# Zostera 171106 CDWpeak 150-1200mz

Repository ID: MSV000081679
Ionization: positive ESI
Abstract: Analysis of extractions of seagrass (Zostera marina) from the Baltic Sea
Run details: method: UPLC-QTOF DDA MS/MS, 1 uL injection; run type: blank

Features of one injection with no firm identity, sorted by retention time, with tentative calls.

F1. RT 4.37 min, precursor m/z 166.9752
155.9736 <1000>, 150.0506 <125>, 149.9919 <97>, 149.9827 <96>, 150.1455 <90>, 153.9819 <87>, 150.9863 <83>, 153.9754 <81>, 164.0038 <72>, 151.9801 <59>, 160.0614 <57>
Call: Reads as inorganic or metal-containing ion. Estimated probability 0.65.

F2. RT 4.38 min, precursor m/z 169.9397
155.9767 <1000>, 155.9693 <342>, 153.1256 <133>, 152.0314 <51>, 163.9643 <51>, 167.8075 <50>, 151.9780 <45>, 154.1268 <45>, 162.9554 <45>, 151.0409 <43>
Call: Reads as inorganic or metal-containing ion. Estimated probability 0.80.

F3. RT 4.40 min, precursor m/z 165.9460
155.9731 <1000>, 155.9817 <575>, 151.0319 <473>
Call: Reads as inorganic or metal-containing ion. This scan alone may not settle the call. Estimated probability 0.73.
